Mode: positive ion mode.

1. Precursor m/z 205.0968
# top
188.0688 [C11H10NO2+ loss of NH3]
# high
146.0587 [C9H8NO+ loss of C2H5NO]
# mid
118.0624	132.0794 [C9H10N+ (*Cc1c[nH]c2ccccc12)]	144.0786	158.1161	159.0939	189.0800	205.0961 [precursor]
# low
85.0639	111.0906	121.9643	145.9025	146.0208	158.0936	158.9950	160.0697	165.0493	179.0399	181.0365	188.0330	195.0619	198.9661	202.9974
ID: [M+H]+ of C11H12N2O2, probably Tryptophan, NC(Cc1c[nH]c2ccccc12)C(=O)O. Class: Indoles and derivatives. This scan alone may not settle the call. RT = 1.6 min.
Possible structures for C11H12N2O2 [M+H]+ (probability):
- Tryptophan, NC(Cc1c[nH]c2ccccc12)C(=O)O, p=79%
- not listed, p=21%

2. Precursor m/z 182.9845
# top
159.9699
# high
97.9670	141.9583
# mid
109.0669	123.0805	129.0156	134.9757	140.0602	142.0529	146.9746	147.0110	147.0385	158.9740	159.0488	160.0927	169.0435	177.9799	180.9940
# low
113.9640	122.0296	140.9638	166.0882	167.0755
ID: Likely inorganic or metal-containing ion. RT = 1.6 min

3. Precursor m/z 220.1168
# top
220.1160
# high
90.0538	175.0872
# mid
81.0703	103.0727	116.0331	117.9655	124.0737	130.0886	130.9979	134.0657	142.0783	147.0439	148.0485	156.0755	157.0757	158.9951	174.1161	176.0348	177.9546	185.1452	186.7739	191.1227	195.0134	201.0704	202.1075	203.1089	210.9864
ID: Ion formula probably C9H18NO5+. This scan alone may not settle the call. Much of the strong signal is not assigned to this ion. RT = 1.7 min

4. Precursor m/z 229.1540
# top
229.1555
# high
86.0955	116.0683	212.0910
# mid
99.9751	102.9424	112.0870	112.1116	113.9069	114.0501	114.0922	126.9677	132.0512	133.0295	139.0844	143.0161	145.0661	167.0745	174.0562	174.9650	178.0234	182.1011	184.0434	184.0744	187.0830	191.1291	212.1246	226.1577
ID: Small ions: 112.1116 C7H14N+, 86.0955 C5H12N+. RT = 1.7 min

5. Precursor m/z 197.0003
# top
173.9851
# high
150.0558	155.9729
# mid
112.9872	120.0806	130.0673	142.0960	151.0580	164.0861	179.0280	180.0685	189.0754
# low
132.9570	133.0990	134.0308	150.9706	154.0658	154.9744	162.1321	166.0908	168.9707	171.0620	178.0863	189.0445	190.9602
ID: Likely inorganic or metal-containing ion. RT = 1.7 min

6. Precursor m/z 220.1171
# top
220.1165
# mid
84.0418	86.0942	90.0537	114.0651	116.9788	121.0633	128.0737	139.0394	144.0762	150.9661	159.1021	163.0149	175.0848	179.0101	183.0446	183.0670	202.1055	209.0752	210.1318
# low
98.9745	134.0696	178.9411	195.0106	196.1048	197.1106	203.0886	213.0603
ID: The ion is C9H18NO5+. This scan alone may not settle the call. RT = 1.7 min

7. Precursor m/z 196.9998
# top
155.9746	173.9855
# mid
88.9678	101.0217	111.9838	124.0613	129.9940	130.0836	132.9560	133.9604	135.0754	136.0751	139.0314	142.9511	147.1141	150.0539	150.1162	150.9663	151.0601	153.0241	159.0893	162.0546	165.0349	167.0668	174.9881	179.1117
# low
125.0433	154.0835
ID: Likely inorganic or metal-containing ion. RT = 1.7 min

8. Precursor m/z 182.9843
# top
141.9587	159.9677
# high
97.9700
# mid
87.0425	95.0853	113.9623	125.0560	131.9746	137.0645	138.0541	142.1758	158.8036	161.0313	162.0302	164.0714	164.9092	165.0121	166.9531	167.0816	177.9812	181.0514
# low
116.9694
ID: Likely inorganic or metal-containing ion. RT = 1.7 min

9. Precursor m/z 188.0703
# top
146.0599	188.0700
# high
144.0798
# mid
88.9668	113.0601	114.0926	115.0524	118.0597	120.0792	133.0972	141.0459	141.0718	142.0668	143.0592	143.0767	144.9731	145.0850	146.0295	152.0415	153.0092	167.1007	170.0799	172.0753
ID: The ion is C11H10NO2+. RT = 1.7 min

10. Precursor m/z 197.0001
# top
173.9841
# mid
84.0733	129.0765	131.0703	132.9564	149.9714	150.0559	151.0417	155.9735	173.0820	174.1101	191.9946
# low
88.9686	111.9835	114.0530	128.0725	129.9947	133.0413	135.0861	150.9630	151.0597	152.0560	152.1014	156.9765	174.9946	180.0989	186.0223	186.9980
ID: Likely inorganic or metal-containing ion. This scan alone may not settle the call. RT = 1.7 min

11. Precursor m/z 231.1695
# top
231.1692 [precursor]
# high
86.0957 [C5H12N+ loss of C6H11NO3]
# mid
116.0714	185.1626	215.1363
# low
81.0353	87.0979	104.0631	112.0752 [C6H10NO+ loss of C5H13NO2]	117.0820	132.1009 [C6H14NO2+ loss of C5H9NO]	142.1205	153.0346	163.0266	170.0865	171.0641	180.0226	185.1133	186.0315	195.0658	201.0959	204.0537	207.0436	208.0722	208.0965	214.1129	222.0607	229.1607
ID: Likely formula C11H22N2O3 ([M+H]+, ion C11H23N2O3+). Class: Carboxylic acids and derivatives. RT = 1.7 min

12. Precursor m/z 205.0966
# top
188.0698 [C11H10NO2+ loss of NH3]
# high
146.0610	205.0960 [precursor]
# mid
118.0634	142.0728	144.0787	159.0917 [C10H11N2+ loss of CH2O2]	178.0507	186.1098
# low
91.0547	101.0411	114.0206	134.9987	137.0779	141.0212	145.0793	162.0724	168.1023	181.9941	183.0188	183.9925	187.1137
ID: Likely formula C11H12N2O2 ([M+H]+, ion C11H13N2O2+). This scan alone may not settle the call. RT = 1.7 min.
Possible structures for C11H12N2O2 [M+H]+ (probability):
- Tryptophan, NC(Cc1c[nH]c2ccccc12)C(=O)O, p=23%
- 2-(1H-indol-3-ylmethylamino)acetic acid, O=C(O)CNCc1c[nH]c2ccccc12, p=5%
- not listed, p=72%

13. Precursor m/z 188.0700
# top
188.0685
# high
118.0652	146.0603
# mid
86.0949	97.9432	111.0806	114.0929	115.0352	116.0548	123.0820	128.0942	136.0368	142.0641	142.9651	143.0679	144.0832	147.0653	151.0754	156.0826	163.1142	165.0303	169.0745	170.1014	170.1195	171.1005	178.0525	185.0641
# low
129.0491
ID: The ion is C11H10NO2+. RT = 1.7 min

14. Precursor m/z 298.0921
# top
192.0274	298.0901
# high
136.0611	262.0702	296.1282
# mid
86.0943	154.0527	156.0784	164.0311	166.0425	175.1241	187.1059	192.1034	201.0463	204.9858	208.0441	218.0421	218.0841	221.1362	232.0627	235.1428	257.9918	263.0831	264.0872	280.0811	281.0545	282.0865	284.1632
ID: Neutral losses: H2O to 280.0811, 2 H2O to 262.0702. Small ions: 136.0611 C5H6N5+. RT = 1.7 min

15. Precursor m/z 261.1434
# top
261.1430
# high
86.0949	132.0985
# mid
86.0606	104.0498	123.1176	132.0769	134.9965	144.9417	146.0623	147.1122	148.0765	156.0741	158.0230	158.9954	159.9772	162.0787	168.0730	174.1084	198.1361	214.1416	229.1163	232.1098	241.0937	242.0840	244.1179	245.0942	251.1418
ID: The ion is C11H21N2O5+. This scan alone may not settle the call. RT = 1.8 min

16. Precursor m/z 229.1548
# top
229.1542 [precursor]
# high
86.0960 [C5H12N+ loss of C6H9NO3]	116.0695 [C5H10NO2+ loss of C6H11NO]
# mid
183.1137
# low
98.9770	114.0414	116.0494	118.0628	129.1059	139.0031	146.0601	153.0692	161.0467	165.0458	167.0860	178.1373	181.0327	182.0767	182.1204	183.0806	184.0959	185.0675	197.0152	203.1190	205.0474	210.1091	219.0875	221.1063
ID: Likely formula C11H20N2O3 ([M+H]+, ion C11H21N2O3+). Class: Carboxylic acids and derivatives. RT = 1.8 min.
Possible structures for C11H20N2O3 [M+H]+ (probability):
- H-Ile-Pro-OH, CCC(C)C(N)C(=O)N1CCCC1C(=O)O, p=15%
- Leucylproline, CC(C)CC(N)C(=O)N1CCCC1C(=O)O, p=9%
- not listed, p=76%

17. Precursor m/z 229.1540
# top
229.1536 [precursor]
# high
86.0954 [C5H12N+ loss of C6H9NO3]	116.0707 [C5H10NO2+ loss of C6H11NO]
# mid
198.0668
# low
86.0649	109.1075	114.0905 [C6H12NO+ loss of C5H9NO2]	123.0655	130.0495	132.1012 [C6H14NO2+ loss of C5H7NO]	136.0686	146.1632	158.1176 [C8H16NO2+ loss of C3H5NO]	166.0526	168.1102	170.0686	182.0927	183.0818	184.0977	185.1516	189.1148	198.1431	201.0145	208.9798	210.0739	211.0647	211.0923	212.1109
ID: Likely formula C11H20N2O3 ([M+H]+, ion C11H21N2O3+). Class: Carboxylic acids and derivatives. RT = 1.8 min.
Possible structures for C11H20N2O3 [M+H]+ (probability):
- H-Ile-Pro-OH, CCC(C)C(N)C(=O)N1CCCC1C(=O)O, p=14%
- Leucylproline, CC(C)CC(N)C(=O)N1CCCC1C(=O)O, p=12%
- not listed, p=74%

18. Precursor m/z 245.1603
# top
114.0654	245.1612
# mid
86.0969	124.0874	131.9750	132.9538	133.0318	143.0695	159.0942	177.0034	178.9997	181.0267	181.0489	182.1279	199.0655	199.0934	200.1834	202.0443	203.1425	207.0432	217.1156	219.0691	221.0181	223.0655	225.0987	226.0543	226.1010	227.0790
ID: Ion formula probably C10H21N4O3+. This spectrum alone may not be enough to confirm it. RT = 1.8 min

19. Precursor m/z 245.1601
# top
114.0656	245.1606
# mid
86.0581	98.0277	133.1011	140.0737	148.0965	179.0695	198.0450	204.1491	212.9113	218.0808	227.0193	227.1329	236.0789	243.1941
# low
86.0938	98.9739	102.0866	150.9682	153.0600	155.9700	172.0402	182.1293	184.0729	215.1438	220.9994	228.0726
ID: Small ions: 148.0965 C6H14NO3+, 114.0656 C4H8N3O+. RT = 1.9 min

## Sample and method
Organism or sample type: Mus musculus
Mass spectrometer: maXis
Health: autism spectrum disorder model
Title: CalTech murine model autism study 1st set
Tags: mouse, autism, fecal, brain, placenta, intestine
